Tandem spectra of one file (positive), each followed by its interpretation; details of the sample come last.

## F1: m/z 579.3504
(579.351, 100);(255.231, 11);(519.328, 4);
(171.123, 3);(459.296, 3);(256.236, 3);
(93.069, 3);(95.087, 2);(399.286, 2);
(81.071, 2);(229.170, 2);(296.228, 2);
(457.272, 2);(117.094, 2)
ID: Losses from the precursor: C2H4O2 to 519.328, C6H12O6 to 399.286. Small ions: 171.123 C7H15N4O+, 93.069 C7H9+. It comes off at 299 s.

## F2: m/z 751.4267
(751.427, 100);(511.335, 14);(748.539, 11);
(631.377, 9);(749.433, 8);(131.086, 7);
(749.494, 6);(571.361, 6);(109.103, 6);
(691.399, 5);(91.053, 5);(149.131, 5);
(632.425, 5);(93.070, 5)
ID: Losses from the precursor: C6H12O6 to 571.361. Small ions: 131.086 C10H11+, 93.070 C7H9+. It comes off at 299 s.

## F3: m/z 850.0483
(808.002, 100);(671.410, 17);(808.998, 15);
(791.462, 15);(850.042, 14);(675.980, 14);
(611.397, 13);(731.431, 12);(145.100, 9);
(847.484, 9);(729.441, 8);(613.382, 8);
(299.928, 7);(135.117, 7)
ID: Losses from the precursor: C3H6 to 808.002. Small ions: 145.100 C11H13+, 135.117 C10H15+. It comes off at 300 s.

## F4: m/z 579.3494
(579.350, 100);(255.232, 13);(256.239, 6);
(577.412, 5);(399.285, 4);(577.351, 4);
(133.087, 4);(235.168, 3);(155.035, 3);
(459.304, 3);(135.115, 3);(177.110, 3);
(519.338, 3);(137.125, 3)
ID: Losses from the precursor: C6H12O6 to 399.285. Small ions: 155.035 C7H7O4+. It comes off at 300 s.

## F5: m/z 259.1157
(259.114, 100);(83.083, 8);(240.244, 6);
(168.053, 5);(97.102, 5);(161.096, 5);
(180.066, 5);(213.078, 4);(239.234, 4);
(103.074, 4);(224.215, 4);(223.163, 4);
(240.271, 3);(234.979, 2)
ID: Losses from the precursor: C6H8O6 to 83.083. Small ions: 97.102 C7H13+. It comes off at 302 s.

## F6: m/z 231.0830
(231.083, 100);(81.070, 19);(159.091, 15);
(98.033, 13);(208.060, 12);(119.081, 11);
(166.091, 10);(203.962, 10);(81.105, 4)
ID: Small ions: 159.091 C10H11N2+, 119.081 C4H11N2O2+, 81.070 C6H9+. It comes off at 303 s.

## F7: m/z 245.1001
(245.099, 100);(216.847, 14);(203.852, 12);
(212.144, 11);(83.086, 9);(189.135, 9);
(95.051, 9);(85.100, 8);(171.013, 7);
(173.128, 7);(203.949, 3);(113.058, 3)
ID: Losses from the precursor: C5H8O4 to 113.058. Small ions: 83.086 C6H11+. It comes off at 305 s.

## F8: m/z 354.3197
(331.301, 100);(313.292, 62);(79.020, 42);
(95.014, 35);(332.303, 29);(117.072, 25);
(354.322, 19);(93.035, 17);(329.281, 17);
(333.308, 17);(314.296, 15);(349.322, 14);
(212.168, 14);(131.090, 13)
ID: Unknown. It comes off at 306 s.

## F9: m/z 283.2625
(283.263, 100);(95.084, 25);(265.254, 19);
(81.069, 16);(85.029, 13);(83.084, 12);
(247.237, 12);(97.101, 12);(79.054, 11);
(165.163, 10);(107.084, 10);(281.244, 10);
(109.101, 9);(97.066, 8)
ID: Probably FA 18:1, C18H34O2, as [M+H]+. It comes off at 306 s.
Peak assignments: 79.054: C6H7+ | 81.069: C6H9+ | 85.029: C4H5O2+ loss of C14H30 | 95.084: C7H11+ loss of C11H24O2 | 97.101: C7H13+ loss of C11H22O2 | 107.084: C8H11+ loss of C10H24O2 | 109.101: C8H13+ loss of C10H22O2 | 165.163: C12H21+ loss of C6H14O2 | 283.263: C18H35O2+ precursor

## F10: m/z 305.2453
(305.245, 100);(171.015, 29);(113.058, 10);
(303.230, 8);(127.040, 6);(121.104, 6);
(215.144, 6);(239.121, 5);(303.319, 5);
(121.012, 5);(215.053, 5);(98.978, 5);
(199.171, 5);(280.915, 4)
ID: Composition C18H34NaO2+; not identified further. Another ion of the same compound would help confirm this. It comes off at 306 s.

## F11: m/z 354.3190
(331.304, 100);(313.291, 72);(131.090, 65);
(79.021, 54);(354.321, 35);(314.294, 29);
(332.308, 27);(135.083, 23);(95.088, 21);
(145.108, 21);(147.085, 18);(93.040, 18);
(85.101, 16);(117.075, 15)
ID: Small ions: 145.108 C5H13N4O+, 85.101 C6H13+. It comes off at 307 s.

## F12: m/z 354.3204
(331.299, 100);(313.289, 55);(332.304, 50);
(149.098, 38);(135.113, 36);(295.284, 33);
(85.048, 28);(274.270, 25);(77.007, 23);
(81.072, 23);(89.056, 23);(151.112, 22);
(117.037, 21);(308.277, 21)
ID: Losses from the precursor: C2H6O to 308.277. Small ions: 151.112 C10H15O+. It comes off at 307 s.

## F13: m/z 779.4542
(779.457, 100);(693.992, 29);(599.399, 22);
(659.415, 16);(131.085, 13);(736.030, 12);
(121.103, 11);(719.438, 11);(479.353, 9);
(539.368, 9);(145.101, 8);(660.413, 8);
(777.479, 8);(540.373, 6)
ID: Small ions: 145.101 C11H13+, 131.085 C10H11+. It comes off at 308 s.

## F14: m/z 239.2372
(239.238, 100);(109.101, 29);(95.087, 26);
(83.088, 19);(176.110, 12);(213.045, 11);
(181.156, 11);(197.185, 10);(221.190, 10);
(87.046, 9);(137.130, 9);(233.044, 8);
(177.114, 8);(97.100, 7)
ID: C16H31O+; most likely C16H30O as [M+H]+. No structure assigned. It comes off at 308 s.

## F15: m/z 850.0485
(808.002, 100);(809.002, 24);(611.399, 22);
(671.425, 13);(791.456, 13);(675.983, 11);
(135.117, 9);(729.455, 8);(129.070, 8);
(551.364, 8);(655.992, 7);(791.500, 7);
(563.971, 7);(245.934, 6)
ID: Losses from the precursor: C3H6 to 808.002. Small ions: 135.117 C10H15+, 129.070 C10H9+. It comes off at 308 s.

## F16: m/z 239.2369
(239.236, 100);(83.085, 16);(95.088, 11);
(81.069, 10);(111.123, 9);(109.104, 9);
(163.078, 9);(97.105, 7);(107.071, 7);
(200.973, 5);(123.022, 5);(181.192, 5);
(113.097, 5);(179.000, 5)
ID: Ion formula probably C16H31O+. It comes off at 310 s.

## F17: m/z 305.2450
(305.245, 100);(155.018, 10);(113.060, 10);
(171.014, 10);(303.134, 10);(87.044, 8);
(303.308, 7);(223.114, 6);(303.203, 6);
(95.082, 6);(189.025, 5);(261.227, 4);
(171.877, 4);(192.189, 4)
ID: Ion formula probably C18H34NaO2+. Another ion of the same compound would help confirm this. It comes off at 310 s.

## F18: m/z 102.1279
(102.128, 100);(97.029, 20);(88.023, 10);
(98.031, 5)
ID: Ion formula probably C6H16N+. It comes off at 311 s.

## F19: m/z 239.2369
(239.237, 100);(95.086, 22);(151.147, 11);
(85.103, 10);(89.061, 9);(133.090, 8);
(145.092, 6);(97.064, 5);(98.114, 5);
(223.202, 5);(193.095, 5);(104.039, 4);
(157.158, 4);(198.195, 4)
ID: Ion formula probably C16H31O+. It comes off at 311 s.

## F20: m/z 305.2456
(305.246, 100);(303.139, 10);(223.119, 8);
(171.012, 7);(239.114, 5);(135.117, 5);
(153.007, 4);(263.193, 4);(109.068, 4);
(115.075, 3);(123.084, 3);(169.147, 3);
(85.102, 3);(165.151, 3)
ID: Ion formula probably C18H34NaO2+. Another ion of the same compound would help confirm this. It comes off at 314 s.

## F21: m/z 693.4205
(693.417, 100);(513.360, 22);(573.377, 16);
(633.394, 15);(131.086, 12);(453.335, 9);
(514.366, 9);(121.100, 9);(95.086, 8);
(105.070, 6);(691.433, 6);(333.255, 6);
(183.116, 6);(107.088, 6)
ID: Ion formula probably C38H61O11+. It comes off at 314 s.
Peak assignments: 95.086: C7H11+ | 105.070: C8H9+ | 121.100: C9H13+ | 131.086: C10H11+ | 183.116: C14H15+ | 453.335: C30H45O3+ | 514.366: C32H50O5+• | 573.377: C34H53O7+ loss of C4H8O4 | 693.417: C38H61O11+ precursor
Ranked candidates for C38H60O11 [M+H]+: Hebelomic Acid A, CC(=O)OC1C(OC(=O)CC(C)(O)CC(=O)O)CC2(C)C3=C(CCC2C1(C)C)C1(C)CCC(C2CCC(C(C)(C)O)OC2O)C1(C)C(O)C3 0.14 | CC(=O)OC1CC2(C)C3=C(CCC2C(C)(C)C1OC1OC(CO)C(O)C(O)C1O)C1(C)CC(=O)C(C)(C(C)C(C)C)C(C(=O)O)C1(C)CC3 0.05 | none of these 0.81

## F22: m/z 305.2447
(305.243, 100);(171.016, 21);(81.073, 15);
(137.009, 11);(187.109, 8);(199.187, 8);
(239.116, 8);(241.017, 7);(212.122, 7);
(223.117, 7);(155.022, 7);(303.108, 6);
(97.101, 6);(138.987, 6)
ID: Composition C18H34NaO2+; not identified further. Another ion of the same compound would help confirm this. It comes off at 316 s.

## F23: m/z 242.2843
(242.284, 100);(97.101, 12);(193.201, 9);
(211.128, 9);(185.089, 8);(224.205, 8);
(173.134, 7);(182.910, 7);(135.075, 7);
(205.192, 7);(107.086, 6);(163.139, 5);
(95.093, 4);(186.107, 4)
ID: Ion formula probably C16H36N+. It comes off at 317 s.

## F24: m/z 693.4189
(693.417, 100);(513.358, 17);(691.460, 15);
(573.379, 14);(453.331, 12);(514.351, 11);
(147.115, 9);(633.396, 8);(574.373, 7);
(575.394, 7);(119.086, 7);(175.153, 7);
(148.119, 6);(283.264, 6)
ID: Losses from the precursor: C2H4O2 to 633.396, C6H12O6 to 513.358. Small ions: 119.086 C9H11+. It comes off at 317 s.

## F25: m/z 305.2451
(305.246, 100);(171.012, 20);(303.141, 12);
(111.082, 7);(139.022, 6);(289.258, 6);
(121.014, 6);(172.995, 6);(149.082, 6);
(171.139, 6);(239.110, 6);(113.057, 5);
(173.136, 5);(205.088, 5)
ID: Ion formula probably C18H34NaO2+. Another ion of the same compound would help confirm this. It comes off at 318 s.

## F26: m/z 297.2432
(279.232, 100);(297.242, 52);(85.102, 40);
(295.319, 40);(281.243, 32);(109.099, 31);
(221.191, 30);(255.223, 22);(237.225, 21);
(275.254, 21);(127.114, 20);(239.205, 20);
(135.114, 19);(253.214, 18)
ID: Composition C18H33O3+; not identified further. Much of the strong signal is not assigned to this ion. It comes off at 319 s.

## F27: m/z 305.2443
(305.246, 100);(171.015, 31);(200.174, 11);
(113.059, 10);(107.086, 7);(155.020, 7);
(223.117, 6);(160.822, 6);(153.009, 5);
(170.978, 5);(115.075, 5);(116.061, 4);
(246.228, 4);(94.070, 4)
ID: Ion formula probably C18H34NaO2+. Another ion of the same compound would help confirm this. It comes off at 319 s.

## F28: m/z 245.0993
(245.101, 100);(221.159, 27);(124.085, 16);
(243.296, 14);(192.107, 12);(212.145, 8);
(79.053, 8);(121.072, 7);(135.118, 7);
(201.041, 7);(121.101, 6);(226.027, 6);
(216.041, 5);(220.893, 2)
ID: Small ions: 121.101 C9H13+, 79.053 C6H7+. It comes off at 319 s.

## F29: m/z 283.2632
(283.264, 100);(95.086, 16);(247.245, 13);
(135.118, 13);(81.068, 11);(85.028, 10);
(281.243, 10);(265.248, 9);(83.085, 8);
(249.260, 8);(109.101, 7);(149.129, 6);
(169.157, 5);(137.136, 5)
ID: C18H35O2+; most likely C18H34O2 as [M+H]+. No structure assigned. It comes off at 319 s.

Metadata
Acquired on: maXis
Run type: blank
Project: AMG 500 09202016
